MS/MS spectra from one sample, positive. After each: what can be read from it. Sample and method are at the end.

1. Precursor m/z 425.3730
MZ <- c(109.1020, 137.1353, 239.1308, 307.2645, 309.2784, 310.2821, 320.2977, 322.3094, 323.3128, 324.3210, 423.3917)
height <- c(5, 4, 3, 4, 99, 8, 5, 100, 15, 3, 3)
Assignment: Likely formula C25H48N2O3 ([M+H]+, ion C25H49N2O3+). This scan alone may not settle the call. (p = 0.74). Elutes at 378 s.
Fragment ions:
  322.3094: C21H40NO+
  309.2784: C20H37O2+
  109.1020: C8H13+
Possible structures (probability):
  CCCCCCCCC=CCCCCCCCC(=O)NCCC[N+](C)(C)CC(=O)[O-] as [M+H]+: 0.28
  CCCCCCCCC=CCCCCCCCC(=O)NCCC[N+](C)(C)CC(=O)O as [M]+: 0.06
  CCCCCCC=CCCCCCCCCCC(=O)NCCC[N+](C)(C)CC(=O)[O-] as [M+H]+: 0.04
  not listed: 0.62

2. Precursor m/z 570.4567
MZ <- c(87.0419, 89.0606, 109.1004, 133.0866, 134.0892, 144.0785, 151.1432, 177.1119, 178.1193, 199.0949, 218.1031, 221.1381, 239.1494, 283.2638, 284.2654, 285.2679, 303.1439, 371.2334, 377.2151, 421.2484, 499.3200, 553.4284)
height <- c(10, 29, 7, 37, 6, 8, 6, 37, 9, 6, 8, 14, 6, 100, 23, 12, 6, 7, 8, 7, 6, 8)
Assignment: Best ion formula, uncertain: C29H64NO9+. (p = 0.56). Elutes at 399 s.
Fragment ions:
  553.4284: C29H61O9+
  283.2638: C18H35O2+
  239.1494: C10H23O6+
  221.1381: C10H21O5+
  218.1031: C9H16NO5+
  177.1119: C8H17O4+
  133.0866: C6H13O3+
  109.1004: C8H13+
  89.0606: C4H9O2+
Possible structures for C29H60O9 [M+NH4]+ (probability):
  CCCCCCCCCCCCCOCCOCCOCCOCCOCCOCCOCCOCCO: 0.13
  CC(C)CCCCCCCCCCOCCOCCOCCOCCOCCOCCOCCOCCO: 0.04
  not listed: 0.83

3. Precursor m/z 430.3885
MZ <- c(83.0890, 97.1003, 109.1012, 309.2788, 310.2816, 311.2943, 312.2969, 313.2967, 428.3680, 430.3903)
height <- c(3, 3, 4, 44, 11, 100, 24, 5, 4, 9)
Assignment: [M]+ of C25H52NO4; a weak lead is bis(2-hydroxyethyl)-methyl-(2-octadecanoyloxyethyl)azanium, CCCCCCCCCCCCCCCCCC(=O)OCC[N+](C)(CCO)CCO or something close to it. This scan alone may not settle the call. (p = 0.52). Elutes at 401 s.
Fragment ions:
  430.3903: precursor
  311.2943: C20H39O2+
Possible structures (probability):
  bis(2-hydroxyethyl)-methyl-(2-octadecanoyloxyethyl)azanium, CCCCCCCCCCCCCCCCCC(=O)OCC[N+](C)(CCO)CCO as [M]+: 0.52
  2-(2-prop-2-enoxyethoxy)ethyl octadecanoate, C=CCOCCOCCOC(=O)CCCCCCCCCCCCCCCCC as [M+NH4]+: 0.03
  2-[2-[2-(methylamino)ethoxy]ethoxy]ethyl octadecanoate, CCCCCCCCCCCCCCCCCC(=O)OCCOCCOCCNC as [M+H]+: 0.03
  not listed: 0.42

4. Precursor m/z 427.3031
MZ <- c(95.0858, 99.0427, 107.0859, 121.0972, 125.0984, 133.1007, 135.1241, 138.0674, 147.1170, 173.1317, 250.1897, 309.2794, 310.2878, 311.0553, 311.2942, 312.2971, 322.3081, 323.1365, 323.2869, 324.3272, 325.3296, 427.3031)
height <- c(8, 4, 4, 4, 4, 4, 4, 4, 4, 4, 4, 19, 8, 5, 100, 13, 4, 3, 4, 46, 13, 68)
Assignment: Likely formula C22H44O6 ([M+Na]+, ion C22H44NaO6+). Likely class: Glycerolipids. This ion alone may not settle the call. (p = 0.89). Elutes at 409 s.
Fragment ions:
  427.3031: precursor
  311.2942: C20H39O2+
  309.2794: C20H37O2+
  173.1317: C13H17+
  147.1170: C11H15+
  133.1007: C10H13+
  99.0427: C3H8NaO2+
  95.0858: C7H11+

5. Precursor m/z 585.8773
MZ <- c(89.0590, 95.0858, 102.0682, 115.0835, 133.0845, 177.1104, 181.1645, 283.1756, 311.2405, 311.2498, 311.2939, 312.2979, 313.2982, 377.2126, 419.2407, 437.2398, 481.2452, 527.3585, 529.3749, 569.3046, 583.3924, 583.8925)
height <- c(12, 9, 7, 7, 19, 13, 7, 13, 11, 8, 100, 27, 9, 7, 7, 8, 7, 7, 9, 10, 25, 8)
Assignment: Low-mass fragments fit 95.0858 C7H11+, 89.0590 C4H9O2+. Elutes at 430 s.

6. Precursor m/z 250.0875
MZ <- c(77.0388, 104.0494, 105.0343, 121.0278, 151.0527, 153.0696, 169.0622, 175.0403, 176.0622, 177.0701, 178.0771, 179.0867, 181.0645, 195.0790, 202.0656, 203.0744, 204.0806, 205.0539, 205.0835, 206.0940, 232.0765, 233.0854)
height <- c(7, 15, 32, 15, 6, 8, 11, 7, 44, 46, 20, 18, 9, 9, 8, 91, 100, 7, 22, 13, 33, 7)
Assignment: Likely 2-Cyano-3,3-diphenylacrylic acid, N#CC(C(=O)O)=C(c1ccccc1)c1ccccc1 (C16H11NO2, [M+H]+). Likely class: Benzene and substituted derivatives. (p = 0.88). Elutes at 434 s.
Fragment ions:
  232.0765: C16H10NO+
  204.0806: C15H10N+
  202.0656: C15H8N+
  181.0645: C13H9O+
  179.0867: C14H11+
  178.0771: C14H10+•
  177.0701: C14H9+
  176.0622: C14H8+•
  153.0696: C12H9+
  121.0278: C7H5O2+
  105.0343: C7H5O+
  104.0494: C7H6N+
  77.0388: C6H5+ phenyl
Possible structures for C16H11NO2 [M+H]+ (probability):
  2-Cyano-3,3-diphenylacrylic acid, N#CC(C(=O)O)=C(c1ccccc1)c1ccccc1: 0.88
  not listed: 0.12

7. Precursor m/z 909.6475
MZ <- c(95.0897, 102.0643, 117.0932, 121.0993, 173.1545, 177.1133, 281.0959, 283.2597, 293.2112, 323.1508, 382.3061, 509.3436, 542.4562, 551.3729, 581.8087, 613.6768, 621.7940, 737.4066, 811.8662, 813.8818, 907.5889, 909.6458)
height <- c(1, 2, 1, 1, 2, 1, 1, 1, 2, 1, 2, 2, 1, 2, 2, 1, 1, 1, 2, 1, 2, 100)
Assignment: Best ion formula, uncertain: C46H94NaO15+. This ion alone may not settle the call. Elutes at 459 s.

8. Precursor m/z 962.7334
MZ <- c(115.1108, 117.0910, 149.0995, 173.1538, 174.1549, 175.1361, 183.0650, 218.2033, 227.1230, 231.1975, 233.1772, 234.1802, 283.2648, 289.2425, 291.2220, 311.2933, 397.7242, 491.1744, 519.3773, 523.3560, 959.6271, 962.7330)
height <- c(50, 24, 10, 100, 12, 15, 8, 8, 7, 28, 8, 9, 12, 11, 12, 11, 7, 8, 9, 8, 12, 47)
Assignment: Unknown. Elutes at 471 s.

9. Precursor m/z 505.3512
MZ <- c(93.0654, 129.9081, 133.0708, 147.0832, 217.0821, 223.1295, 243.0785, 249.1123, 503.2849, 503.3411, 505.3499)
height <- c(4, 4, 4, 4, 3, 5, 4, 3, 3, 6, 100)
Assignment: Best ion formula, uncertain: C28H50NaO6+. This scan alone may not settle the call. Elutes at 479 s.

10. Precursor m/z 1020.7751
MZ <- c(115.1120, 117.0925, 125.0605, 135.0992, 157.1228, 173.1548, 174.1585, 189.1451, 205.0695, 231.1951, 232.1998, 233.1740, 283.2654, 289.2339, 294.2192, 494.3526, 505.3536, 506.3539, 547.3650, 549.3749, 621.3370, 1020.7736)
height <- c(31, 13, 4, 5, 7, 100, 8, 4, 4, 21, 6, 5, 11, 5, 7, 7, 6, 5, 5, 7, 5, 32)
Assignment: Low-mass fragments fit 173.1548 C10H21O2+, 157.1228 C9H17O2+. Elutes at 480 s.

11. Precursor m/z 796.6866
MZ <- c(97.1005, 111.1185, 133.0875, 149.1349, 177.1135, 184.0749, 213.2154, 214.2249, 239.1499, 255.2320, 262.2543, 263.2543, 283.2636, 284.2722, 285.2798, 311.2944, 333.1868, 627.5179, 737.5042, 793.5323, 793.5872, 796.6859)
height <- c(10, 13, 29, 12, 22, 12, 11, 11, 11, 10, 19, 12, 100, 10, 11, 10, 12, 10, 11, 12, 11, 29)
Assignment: Low-mass fragments fit 97.1005 C7H13+. Elutes at 487 s.

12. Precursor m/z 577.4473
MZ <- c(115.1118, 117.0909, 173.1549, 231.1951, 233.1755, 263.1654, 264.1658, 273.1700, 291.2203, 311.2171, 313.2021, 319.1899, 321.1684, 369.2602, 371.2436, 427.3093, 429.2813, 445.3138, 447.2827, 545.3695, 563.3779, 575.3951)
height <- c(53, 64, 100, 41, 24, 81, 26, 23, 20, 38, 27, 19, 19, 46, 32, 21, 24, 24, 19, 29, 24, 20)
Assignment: Best ion formula, uncertain: C35H61O6+. Elutes at 500 s.

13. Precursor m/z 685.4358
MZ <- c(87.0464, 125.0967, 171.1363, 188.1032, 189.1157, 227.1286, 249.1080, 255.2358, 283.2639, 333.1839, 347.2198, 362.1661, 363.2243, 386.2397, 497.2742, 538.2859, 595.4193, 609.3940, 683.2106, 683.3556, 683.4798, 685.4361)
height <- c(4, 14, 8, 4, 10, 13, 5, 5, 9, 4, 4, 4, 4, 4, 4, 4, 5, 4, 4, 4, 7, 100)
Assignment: Ion formula C42H63NaO4P+; adduct and structure open. This ion alone may not settle the call. Elutes at 504 s.

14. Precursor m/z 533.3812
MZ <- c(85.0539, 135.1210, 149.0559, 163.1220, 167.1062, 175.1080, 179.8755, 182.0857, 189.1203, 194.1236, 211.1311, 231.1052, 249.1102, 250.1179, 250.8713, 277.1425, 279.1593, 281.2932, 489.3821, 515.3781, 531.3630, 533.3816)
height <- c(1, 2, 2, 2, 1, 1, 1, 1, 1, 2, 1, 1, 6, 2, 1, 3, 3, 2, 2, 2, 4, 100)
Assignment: Ion formula C30H54NaO6+; adduct and structure open. This ion alone may not settle the call. Elutes at 506 s.

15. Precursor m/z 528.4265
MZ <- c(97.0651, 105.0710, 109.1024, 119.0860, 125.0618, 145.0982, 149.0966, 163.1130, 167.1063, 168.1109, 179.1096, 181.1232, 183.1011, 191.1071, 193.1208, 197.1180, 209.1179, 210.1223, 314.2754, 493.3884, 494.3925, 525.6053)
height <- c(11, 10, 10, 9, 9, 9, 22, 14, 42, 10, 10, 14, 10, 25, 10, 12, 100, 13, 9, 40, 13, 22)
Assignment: Likely formula C30H54O6 ([M+NH4]+, ion C30H58NO6+). (p = 0.76). Elutes at 508 s.
Fragment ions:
  493.3884: C30H53O5+
  209.1179: C12H17O3+
  197.1180: C11H17O3+
  191.1071: C12H15O2+
  183.1011: C10H15O3+
  181.1232: C11H17O2+
  167.1063: C10H15O2+
  149.0966: C10H13O+
  119.0860: C9H11+
  97.0651: C6H9O+

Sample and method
Species: Homo sapiens
Instrument: maXis
Sample: treatment: immunosuppressant therapy after organ transplant; extract: methanol 100%; clinical group: transplant recipients, chronic illness; method: reverse phase C18, ESI positive, maXis Impact HD; time: clinic visit; material: hand skin swab; side: Right
Study: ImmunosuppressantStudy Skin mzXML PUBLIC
